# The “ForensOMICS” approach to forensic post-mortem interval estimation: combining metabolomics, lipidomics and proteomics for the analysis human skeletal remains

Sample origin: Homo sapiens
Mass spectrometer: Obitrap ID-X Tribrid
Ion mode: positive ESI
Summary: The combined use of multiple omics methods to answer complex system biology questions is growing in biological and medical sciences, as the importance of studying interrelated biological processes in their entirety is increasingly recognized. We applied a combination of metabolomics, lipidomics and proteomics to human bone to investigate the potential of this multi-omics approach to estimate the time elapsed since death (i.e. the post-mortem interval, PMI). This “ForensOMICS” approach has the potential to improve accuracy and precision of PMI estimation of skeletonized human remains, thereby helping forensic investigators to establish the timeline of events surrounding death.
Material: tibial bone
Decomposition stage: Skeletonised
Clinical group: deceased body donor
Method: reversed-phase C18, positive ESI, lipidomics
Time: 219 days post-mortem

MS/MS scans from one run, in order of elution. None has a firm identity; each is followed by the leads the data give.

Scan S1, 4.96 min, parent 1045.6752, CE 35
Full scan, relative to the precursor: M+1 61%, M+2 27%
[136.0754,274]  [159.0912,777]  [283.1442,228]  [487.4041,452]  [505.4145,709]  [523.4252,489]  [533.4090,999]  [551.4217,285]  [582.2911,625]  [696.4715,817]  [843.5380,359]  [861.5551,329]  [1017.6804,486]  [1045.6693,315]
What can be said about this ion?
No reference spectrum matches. Formula: undetermined. Losses from the precursor: CO to 1017.6804. Fragments with one fitting formula: 159.0912 C10H11N2+, 136.0754 C8H10NO+. Often a marker: 159.0912 (tryptophan immonium), 136.0754 (tyrosine immonium); isomers are possible.

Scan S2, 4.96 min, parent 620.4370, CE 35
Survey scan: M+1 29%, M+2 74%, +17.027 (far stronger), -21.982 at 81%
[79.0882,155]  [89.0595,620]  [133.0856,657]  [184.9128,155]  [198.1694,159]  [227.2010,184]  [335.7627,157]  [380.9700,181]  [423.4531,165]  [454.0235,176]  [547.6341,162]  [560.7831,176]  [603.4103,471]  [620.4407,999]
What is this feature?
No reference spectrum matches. Formula: undetermined. Losses from the precursor: NH3 to 603.4103. Fragments with one fitting formula: 89.0595 C4H9O2+. Often a marker: 89.0595 (polyethylene glycol unit); isomers are possible.

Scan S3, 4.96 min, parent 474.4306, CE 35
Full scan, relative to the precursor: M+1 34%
[69.8849,51]  [78.0568,45]  [110.9872,44]  [165.0907,999](C10H13O2+)  [250.2865,51]  [255.1081,57]  [450.8252,65]
Identity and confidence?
Best ion formula, uncertain: C31H56NO2+. This scan alone may not settle the call.

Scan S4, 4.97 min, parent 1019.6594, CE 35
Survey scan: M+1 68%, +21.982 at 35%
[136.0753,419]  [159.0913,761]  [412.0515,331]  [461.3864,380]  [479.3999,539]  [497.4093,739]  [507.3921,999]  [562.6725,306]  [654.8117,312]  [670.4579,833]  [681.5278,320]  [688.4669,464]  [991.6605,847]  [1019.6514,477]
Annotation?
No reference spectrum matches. Formula: undetermined. Fragments with one fitting formula: 159.0913 C10H11N2+, 136.0753 C8H10NO+. Often a marker: 159.0913 (tryptophan immonium), 136.0753 (tyrosine immonium); isomers are possible.

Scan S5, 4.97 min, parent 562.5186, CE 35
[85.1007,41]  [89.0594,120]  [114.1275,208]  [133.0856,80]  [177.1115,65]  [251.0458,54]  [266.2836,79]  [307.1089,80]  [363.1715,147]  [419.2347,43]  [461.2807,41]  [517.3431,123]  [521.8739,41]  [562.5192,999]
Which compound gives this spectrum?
The ion is C36H68NO3+. This scan alone may not settle the call. The spectrum may be mixed.

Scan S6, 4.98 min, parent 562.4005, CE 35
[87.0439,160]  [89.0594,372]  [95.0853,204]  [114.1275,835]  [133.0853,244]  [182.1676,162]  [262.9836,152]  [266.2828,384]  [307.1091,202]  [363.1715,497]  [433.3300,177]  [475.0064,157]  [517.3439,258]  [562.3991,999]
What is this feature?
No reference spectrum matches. Formula: undetermined. Fragments with one fitting formula: 114.1275 C7H16N+, 95.0853 C7H11+, 89.0594 C4H9O2+, 87.0439 C4H7O2+. Often a marker: 89.0594 (polyethylene glycol unit); isomers are possible.

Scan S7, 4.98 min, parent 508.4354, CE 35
[89.0595,999]  [107.0500,330]  [120.8746,276]  [133.0857,789]  [184.1851,310]  [206.1342,350]  [289.0072,334]  [417.3720,330](C28H49O2+ (loss of C3H9NO2))  [445.3665,850](C29H49O3+ (loss of C2H9NO))  [463.3771,392](C29H51O4+ (loss of C2H7N))  [491.4302,458](C31H57NO3+•)
Which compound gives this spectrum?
Best ion formula, uncertain: C31H58NO4+. This scan alone may not settle the call. The spectrum may be mixed.

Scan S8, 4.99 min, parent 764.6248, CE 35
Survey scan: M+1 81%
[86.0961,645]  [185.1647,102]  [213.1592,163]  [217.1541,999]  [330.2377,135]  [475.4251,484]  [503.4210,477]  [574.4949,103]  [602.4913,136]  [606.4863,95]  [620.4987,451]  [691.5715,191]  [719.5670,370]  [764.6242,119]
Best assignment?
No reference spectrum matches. Formula: undetermined. Losses from the precursor: C2H7N to 719.5670. Fragments with one fitting formula: 86.0961 C5H12N+. Often a marker: 86.0961 (leucine or isoleucine immonium); isomers are possible.
